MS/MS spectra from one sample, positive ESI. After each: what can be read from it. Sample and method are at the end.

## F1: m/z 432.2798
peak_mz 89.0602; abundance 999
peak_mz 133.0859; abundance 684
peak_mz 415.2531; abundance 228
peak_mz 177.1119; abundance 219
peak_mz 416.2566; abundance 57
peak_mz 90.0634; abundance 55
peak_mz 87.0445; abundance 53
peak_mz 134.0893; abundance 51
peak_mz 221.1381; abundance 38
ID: Likely Nonaethylene glycol, OCCOCCOCCOCCOCCOCCOCCOCCOCCO (C18H38O10, [M+NH4]+). Likely class: Organooxygen compounds. (p = 0.88). tR 2.1 min.
Chance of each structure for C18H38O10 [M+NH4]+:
- Nonaethylene glycol, OCCOCCOCCOCCOCCOCCOCCOCCOCCO (88%)
- something else (12%)
Fragment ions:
- 87.0445 C4H7O2+
- 89.0602 C4H9O2+
- 133.0859 C6H13O3+
- 177.1119 C8H17O4+
- 415.2531 C18H39O10+ (NH3 lost)

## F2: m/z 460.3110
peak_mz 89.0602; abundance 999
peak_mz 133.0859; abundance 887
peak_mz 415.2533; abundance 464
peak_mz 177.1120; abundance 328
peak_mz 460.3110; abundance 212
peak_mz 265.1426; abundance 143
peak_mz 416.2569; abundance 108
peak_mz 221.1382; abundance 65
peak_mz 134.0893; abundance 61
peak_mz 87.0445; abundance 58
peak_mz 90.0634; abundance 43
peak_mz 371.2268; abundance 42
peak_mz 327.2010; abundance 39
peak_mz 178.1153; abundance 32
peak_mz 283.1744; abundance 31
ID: Tentatively PEG-10EO, CCOCCOCCOCCOCCOCCOCCOCCOCCOCCO (C20H42O10, [M+NH4]+). Likely class: Organooxygen compounds. (p = 0.55). tR 2.1 min.
Chance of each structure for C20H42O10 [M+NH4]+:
- PEG-10EO, CCOCCOCCOCCOCCOCCOCCOCCOCCOCCO (55%)
- something else (45%)
Fragment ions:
- 87.0445 C4H7O2+
- 89.0602 C4H9O2+
- 133.0859 C6H13O3+
- 177.1120 C8H17O4+
- 221.1382 C10H21O5+
- 371.2268 C16H35O9+ (C4H11NO lost)
- 415.2533 C18H39O10+ (C2H7N lost)
- 460.3110 C20H46NO10+ precursor

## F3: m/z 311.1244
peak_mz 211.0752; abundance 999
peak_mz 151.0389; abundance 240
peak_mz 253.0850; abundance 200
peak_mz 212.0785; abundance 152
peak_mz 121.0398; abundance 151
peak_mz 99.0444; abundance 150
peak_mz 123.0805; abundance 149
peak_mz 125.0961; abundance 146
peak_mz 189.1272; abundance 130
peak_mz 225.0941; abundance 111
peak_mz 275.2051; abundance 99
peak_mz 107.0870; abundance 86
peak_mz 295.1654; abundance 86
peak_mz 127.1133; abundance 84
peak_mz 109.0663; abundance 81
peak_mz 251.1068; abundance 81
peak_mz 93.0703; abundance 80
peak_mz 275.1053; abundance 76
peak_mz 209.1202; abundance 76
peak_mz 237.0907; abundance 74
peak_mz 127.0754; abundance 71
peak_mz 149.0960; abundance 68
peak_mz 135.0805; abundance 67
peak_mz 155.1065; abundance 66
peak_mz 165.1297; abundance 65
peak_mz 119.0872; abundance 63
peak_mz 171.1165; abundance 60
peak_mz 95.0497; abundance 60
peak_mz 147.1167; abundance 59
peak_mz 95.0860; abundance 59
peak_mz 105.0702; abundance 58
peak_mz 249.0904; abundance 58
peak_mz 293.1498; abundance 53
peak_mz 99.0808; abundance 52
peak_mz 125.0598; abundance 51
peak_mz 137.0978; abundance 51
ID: By mass alone: 171.1165 C13H15+, 155.1065 C9H15O2+, 149.0960 C10H13O+, 147.1167 C11H15+, 135.0805 C9H11O+, 127.0754 C7H11O2+, 125.0961 C8H13O+, 125.0598 C7H9O2+, 123.0805 C8H11O+, 105.0702 C8H9+, 99.0808 C6H11O+, 99.0444 C5H7O2+, 95.0860 C7H11+, 95.0497 C6H7O+, 93.0703 C7H9+. tR 2.2 min.

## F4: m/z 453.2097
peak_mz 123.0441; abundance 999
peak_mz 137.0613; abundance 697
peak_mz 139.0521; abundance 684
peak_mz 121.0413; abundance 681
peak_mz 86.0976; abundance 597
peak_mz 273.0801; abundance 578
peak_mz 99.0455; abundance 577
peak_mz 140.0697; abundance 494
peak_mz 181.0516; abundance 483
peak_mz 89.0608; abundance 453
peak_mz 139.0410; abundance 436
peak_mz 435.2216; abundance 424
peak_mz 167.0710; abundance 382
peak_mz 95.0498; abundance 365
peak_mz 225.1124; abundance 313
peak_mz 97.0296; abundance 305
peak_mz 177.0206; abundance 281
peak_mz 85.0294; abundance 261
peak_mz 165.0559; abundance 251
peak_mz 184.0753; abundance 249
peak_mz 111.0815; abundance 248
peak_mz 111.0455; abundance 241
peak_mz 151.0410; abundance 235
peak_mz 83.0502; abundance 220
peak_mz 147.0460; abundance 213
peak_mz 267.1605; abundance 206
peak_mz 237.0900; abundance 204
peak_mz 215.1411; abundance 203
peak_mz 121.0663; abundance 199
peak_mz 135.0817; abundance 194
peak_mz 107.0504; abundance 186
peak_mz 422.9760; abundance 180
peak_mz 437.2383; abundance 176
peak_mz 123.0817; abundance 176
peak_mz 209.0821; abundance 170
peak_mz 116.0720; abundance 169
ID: By mass alone: 123.0441 C7H7O2+, 95.0498 C6H7O+. tR 2.2 min.

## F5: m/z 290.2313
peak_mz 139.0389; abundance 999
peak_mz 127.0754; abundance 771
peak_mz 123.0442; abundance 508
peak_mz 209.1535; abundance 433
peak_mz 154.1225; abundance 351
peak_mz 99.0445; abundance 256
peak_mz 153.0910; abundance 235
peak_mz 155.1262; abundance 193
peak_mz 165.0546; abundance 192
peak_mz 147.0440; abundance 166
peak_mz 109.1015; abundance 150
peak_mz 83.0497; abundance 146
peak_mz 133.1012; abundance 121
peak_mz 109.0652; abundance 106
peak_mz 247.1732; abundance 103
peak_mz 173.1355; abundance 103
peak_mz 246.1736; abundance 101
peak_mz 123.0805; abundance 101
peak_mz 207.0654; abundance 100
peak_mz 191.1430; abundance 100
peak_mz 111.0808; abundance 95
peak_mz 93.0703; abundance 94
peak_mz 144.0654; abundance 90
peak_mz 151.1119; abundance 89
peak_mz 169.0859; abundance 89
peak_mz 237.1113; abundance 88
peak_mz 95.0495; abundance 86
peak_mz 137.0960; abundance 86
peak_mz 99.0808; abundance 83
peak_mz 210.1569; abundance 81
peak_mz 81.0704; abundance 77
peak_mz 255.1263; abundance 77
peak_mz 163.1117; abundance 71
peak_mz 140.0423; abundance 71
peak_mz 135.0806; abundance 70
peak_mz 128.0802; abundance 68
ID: By mass alone: 99.0808 C6H11O+, 83.0497 C5H7O+, 81.0704 C6H9+. tR 2.2 min.

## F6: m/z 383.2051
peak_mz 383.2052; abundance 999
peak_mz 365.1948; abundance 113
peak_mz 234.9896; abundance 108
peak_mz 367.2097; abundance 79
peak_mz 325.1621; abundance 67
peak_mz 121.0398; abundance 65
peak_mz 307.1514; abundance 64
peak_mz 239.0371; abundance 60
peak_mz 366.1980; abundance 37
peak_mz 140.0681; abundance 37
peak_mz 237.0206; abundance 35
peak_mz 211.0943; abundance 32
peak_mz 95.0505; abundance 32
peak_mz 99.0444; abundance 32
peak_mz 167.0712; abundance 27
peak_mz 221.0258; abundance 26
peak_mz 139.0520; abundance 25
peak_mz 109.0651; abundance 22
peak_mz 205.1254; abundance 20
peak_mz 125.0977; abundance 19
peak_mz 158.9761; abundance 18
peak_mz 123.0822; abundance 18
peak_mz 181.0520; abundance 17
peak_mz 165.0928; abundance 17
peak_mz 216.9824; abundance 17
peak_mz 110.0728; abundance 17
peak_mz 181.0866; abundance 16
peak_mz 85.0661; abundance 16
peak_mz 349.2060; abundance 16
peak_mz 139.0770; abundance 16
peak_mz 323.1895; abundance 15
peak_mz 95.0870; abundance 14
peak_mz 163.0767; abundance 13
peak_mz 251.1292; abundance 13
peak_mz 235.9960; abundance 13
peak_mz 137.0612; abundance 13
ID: Losses from the precursor: H2O to 365.1948. By mass alone: 109.0651 C7H9O+, 99.0444 C5H7O2+. tR 2.2 min.

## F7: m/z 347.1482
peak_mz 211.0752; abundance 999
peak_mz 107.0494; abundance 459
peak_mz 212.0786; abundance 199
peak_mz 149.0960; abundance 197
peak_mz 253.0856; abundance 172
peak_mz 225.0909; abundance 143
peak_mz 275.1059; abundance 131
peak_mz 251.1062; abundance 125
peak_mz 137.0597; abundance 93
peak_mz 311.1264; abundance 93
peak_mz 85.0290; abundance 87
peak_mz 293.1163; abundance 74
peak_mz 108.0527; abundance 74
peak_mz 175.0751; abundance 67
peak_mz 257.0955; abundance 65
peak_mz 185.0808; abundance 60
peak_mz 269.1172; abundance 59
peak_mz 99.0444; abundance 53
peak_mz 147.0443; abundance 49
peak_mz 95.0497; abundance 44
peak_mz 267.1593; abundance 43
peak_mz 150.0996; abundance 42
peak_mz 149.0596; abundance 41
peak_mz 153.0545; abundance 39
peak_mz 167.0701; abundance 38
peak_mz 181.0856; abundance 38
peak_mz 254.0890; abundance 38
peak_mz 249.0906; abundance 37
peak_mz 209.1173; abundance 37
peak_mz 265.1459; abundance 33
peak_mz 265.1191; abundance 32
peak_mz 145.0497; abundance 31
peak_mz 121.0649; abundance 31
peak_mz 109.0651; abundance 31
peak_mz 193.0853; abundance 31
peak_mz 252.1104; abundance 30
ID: Tentatively Oc1ccc2cc1-c1cc(ccc1O)CC(O)C(O)CC(O)C(O)C2 or a related isomer (C19H22O6, [M+H]+). (p = 0.51). tR 2.2 min.
Chance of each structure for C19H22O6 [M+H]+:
- Oc1ccc2cc1-c1cc(ccc1O)CC(O)C(O)CC(O)C(O)C2 (35%)
- Oc1ccc2cc1-c1cc(ccc1O)CC(O)C(O)C(O)CC(O)C2 (10%)
- something else (55%)
Fragment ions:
- 85.0290 C4H5O2+
- 95.0497 C6H7O+
- 99.0444 C5H7O2+
- 107.0494 C7H7O+
- 137.0597 C8H9O2+
- 147.0443 C9H7O2+
- 149.0596 C9H9O2+ (C10H14O4 lost)
- 149.0960 C10H13O+ (C9H10O5 lost)
- 175.0751 C11H11O2+ (C8H12O4 lost)
- 185.0808 C9H13O4+ (C10H10O2 lost)
- 211.0752 C14H11O2+ (C5H12O4 lost)
- 225.0909 C15H13O2+ (C4H10O4 lost)
- 251.1062 C17H15O2+ (C2H8O4 lost)
- 253.0856 C16H13O3+ (C3H10O3 lost)
- 257.0955 C19H13O+ (H10O5 lost)
- 269.1172 C17H17O3+ (C2H6O3 lost)
- 275.1059 C19H15O2+ (H8O4 lost)
- 293.1163 C19H17O3+ (3 H2O lost)

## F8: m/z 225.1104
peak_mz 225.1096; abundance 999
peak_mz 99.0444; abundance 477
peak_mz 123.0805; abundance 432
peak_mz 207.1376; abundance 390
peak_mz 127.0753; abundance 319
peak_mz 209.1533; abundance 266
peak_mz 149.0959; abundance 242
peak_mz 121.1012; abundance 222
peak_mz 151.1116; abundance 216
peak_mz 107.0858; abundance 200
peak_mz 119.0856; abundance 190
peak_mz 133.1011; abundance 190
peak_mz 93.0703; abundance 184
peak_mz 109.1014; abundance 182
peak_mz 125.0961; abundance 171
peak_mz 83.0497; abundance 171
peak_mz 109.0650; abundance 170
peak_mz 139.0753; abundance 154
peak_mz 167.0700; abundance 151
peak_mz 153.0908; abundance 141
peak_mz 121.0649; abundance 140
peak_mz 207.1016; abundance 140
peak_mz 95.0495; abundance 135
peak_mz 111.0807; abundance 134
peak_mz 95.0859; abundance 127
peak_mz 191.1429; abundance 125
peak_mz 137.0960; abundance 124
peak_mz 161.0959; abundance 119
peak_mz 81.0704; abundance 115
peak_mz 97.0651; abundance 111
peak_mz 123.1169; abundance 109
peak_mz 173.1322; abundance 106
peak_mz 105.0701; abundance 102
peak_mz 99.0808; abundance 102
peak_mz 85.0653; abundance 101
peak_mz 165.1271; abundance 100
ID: Tentative composition C10H18NaO4+. This spectrum alone may not be enough to confirm it. (p = 0.59). tR 2.2 min.
Fragment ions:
- 81.0704 C6H9+ (C4H9NaO4 lost)
- 83.0497 C5H7O+ (C5H11NaO3 lost)
- 85.0653 C5H9O+ (C5H9NaO3 lost)
- 93.0703 C7H9+ (C3H9NaO4 lost)
- 95.0495 C6H7O+ (C4H11NaO3 lost)
- 95.0859 C7H11+ (C3H7NaO4 lost)
- 97.0651 C6H9O+ (C4H9NaO3 lost)
- 99.0444 C5H7O2+ (C5H11NaO2 lost)
- 99.0808 C6H11O+ (C4H7NaO3 lost)
- 105.0701 C8H9+ (C2H9NaO4 lost)
- 107.0858 C8H11+ (C2H7NaO4 lost)
- 109.0650 C7H9O+ (C3H9NaO3 lost)
- 109.1014 C8H13+ (C2H5NaO4 lost)
- 111.0807 C7H11O+ (C3H7NaO3 lost)
- 119.0856 C9H11+ (CH7NaO4 lost)
- 121.0649 C8H9O+ (C2H9NaO3 lost)
- 121.1012 C9H13+ (CH5NaO4 lost)
- 123.0805 C8H11O+ (C2H7NaO3 lost)
- 123.1169 C9H15+ (CH3NaO4 lost)
- 125.0961 C8H13O+ (C2H5NaO3 lost)
- 127.0753 C7H11O2+ (C3H7NaO2 lost)
- 133.1011 C10H13+ (H5NaO4 lost)
- 137.0960 C9H13O+ (CH5NaO3 lost)
- 139.0753 C8H11O2+ (C2H7NaO2 lost)
- 149.0959 C10H13O+ (H5NaO3 lost)
- 151.1116 C10H15O+ (H3NaO3 lost)
- 153.0908 C9H13O2+ (CH5NaO2 lost)
- 225.1096 C10H18NaO4+ precursor

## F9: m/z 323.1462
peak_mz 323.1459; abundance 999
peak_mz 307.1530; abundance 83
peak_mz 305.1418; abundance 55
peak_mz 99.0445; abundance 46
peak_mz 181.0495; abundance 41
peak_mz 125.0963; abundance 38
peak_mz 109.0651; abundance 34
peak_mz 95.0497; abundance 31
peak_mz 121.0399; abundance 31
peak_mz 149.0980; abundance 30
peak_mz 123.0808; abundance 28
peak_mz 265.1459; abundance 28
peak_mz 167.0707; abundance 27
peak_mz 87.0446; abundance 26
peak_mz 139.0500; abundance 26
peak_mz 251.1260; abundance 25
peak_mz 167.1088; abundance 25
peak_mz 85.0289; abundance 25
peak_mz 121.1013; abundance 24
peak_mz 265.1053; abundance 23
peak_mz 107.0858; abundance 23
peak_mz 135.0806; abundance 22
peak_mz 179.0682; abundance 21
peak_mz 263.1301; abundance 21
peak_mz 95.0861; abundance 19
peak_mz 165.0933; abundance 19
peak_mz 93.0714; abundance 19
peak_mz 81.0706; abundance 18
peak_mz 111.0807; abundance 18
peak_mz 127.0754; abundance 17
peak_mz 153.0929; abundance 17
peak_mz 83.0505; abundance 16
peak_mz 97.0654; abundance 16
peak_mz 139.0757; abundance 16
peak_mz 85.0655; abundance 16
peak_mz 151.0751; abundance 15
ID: Tentative composition C15H24NaO6+. This spectrum alone may not be enough to confirm it. (p = 0.65). tR 2.2 min.
Fragment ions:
- 81.0706 C6H9+
- 85.0289 C4H5O2+
- 85.0655 C5H9O+
- 87.0446 C4H7O2+
- 95.0497 C6H7O+
- 95.0861 C7H11+
- 97.0654 C6H9O+
- 99.0445 C5H7O2+
- 107.0858 C8H11+
- 109.0651 C7H9O+
- 111.0807 C7H11O+
- 121.1013 C9H13+
- 123.0808 C8H11O+
- 125.0963 C8H13O+ (C7H11NaO5 lost)
- 127.0754 C7H11O2+ (C8H13NaO4 lost)
- 135.0806 C9H11O+ (C6H13NaO5 lost)
- 139.0757 C8H11O2+ (C7H13NaO4 lost)
- 151.0751 C9H11O2+ (C6H13NaO4 lost)
- 167.0707 C9H11O3+ (C6H13NaO3 lost)
- 179.0682 C8H12NaO3+ (C7H12O3 lost)
- 181.0495 C9H9O4+ (C6H15NaO2 lost)
- 251.1260 C12H20NaO4+ (C3H4O2 lost)
- 265.1053 C12H18NaO5+ (C3H6O lost)
- 323.1459 C15H24NaO6+ precursor

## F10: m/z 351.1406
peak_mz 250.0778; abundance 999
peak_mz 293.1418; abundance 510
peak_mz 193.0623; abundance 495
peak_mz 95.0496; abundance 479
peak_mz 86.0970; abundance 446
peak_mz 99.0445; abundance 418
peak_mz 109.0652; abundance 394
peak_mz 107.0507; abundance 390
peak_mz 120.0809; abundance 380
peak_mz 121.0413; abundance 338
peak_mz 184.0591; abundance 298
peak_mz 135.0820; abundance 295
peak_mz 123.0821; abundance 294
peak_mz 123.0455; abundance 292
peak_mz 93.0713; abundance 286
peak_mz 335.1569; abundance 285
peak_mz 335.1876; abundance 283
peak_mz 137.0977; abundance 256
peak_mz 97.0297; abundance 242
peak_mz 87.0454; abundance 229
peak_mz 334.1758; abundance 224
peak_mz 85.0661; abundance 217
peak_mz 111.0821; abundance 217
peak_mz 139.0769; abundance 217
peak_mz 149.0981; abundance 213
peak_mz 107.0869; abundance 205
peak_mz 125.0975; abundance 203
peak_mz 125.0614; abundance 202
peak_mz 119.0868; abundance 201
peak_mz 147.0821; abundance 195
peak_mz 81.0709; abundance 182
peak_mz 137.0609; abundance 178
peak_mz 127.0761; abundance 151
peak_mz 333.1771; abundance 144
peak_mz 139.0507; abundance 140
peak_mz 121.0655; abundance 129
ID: By mass alone: 139.0507 C6H7N2O2+, 120.0809 C8H10N+, 109.0652 C7H9O+, 99.0445 C5H7O2+, 95.0496 C6H7O+, 86.0970 C5H12N+. Often a marker: 120.0809 (phenylalanine immonium), 86.0970 (leucine or isoleucine immonium); isomers are possible. tR 2.2 min.

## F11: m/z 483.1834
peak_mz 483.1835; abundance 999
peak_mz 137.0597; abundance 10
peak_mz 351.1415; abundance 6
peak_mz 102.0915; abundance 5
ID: Likely formula C21H32O11 ([M+Na]+, ion C21H32NaO11+). This scan alone may not settle the call. (p = 0.91). tR 2.2 min.
Fragment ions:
- 137.0597 C8H9O2+
- 351.1415 C16H24NaO7+ (C5H8O4 lost)
- 483.1835 C21H32NaO11+ precursor

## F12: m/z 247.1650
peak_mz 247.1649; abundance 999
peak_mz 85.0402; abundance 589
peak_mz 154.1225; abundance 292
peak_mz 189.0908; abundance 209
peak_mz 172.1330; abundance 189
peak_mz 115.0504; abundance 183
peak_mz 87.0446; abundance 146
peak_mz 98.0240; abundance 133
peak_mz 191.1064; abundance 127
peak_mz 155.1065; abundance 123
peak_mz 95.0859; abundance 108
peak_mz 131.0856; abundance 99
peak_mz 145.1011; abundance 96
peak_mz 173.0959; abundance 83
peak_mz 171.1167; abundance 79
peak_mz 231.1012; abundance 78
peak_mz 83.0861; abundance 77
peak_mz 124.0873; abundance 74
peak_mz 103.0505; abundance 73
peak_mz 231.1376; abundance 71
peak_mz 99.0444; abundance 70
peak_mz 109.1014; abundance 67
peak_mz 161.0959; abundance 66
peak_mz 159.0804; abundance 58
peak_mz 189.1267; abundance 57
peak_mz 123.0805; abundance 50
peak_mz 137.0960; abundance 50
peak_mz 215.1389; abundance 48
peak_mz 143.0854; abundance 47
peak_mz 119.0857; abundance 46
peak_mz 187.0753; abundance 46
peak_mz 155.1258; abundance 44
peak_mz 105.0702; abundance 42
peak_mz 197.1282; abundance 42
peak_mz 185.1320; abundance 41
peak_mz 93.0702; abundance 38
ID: Losses from the precursor: C2H5NO2 to 172.1330. By mass alone: 172.1330 C9H18NO2+, 155.1065 C9H15O2+, 154.1225 C9H16NO+, 137.0960 C9H13O+, 124.0873 C6H10N3+, 123.0805 C8H11O+, 115.0504 C4H7N2O2+, 109.1014 C8H13+, 103.0505 C3H7N2O2+, 99.0444 C5H7O2+, 95.0859 C7H11+, 87.0446 C4H7O2+, 85.0402 C3H5N2O+, 83.0861 C6H11+. tR 2.2 min.

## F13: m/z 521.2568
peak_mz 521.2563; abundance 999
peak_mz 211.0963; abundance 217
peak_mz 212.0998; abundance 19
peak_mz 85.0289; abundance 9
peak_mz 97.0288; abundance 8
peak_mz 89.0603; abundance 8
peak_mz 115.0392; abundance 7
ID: Likely formula C22H42O12 ([M+Na]+, ion C22H42NaO12+). Another ion of the same compound would help confirm this. (p = 0.74). tR 2.2 min.
Fragment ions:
- 85.0289 C4H5O2+
- 211.0963 C11H15O4+
- 521.2563 C22H42NaO12+ precursor

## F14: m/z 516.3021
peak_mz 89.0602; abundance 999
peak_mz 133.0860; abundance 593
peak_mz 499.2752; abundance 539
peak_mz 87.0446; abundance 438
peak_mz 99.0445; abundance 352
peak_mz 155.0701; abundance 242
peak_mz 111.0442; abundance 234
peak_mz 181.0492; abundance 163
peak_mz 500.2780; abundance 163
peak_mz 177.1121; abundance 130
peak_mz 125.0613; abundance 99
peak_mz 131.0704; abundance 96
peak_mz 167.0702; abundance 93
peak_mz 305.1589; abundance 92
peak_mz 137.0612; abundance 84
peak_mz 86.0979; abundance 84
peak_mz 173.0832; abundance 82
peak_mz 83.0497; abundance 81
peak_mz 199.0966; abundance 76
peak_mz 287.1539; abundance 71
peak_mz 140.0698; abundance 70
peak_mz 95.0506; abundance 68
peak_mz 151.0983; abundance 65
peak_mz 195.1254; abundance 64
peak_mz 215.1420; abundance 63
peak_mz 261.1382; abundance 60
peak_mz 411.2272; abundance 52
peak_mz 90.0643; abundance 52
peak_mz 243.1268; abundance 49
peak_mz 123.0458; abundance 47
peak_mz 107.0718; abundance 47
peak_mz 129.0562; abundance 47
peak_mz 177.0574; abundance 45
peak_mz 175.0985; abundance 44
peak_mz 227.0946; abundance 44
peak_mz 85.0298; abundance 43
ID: Tentative composition C22H46NO12+. (p = 0.69). tR 2.2 min.
Chance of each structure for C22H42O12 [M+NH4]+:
- OCCOCCOCCOCCOC1COC2C(OCCOCCOCCOCCO)COC12 (28%)
- O=C(CCCCC(=O)OCCOCCOCCOCCO)OCCOCCOCCOCCO (6%)
- OCCOCCOCCOCCOCCOC1COC2C(OCCOCCOCCO)COC12 (in silico) (3%)
- something else (63%)
Fragment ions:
- 83.0497 C5H7O+
- 87.0446 C4H7O2+
- 89.0602 C4H9O2+
- 99.0445 C5H7O2+
- 111.0442 C6H7O2+
- 131.0704 C6H11O3+
- 133.0860 C6H13O3+
- 155.0701 C8H11O3+
- 167.0702 C9H11O3+
- 177.1121 C8H17O4+
- 181.0492 C9H9O4+
- 199.0966 C10H15O4+
- 499.2752 C22H43O12+ (NH3 lost)

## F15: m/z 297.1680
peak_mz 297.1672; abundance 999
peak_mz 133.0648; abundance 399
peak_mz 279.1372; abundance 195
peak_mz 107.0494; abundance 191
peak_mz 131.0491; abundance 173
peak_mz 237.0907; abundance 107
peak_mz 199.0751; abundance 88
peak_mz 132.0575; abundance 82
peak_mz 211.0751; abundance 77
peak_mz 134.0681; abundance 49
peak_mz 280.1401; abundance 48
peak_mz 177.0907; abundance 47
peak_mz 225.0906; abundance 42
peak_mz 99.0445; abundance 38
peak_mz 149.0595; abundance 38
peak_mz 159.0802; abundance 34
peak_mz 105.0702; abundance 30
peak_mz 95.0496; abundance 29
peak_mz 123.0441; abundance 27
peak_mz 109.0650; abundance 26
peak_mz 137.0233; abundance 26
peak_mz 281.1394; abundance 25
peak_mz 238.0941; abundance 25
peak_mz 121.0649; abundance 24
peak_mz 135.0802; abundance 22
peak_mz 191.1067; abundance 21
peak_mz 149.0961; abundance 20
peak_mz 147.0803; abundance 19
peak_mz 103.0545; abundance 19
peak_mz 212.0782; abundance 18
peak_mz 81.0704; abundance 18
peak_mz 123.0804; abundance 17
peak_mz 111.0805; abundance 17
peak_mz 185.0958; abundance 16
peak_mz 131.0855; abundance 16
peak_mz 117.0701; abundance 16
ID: By mass alone: 149.0961 C10H13O+, 135.0802 C9H11O+, 123.0441 C7H7O2+, 121.0649 C8H9O+, 109.0650 C7H9O+, 107.0494 C7H7O+, 105.0702 C8H9+, 99.0445 C5H7O2+, 95.0496 C6H7O+. tR 2.2 min.

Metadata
Organism or sample type: Homo sapiens
Acquired on: Q Exactive
Preparation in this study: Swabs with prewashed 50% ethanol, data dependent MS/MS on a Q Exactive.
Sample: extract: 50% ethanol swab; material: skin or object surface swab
Dataset: MS Group 4 Person 4.1 through 4.4
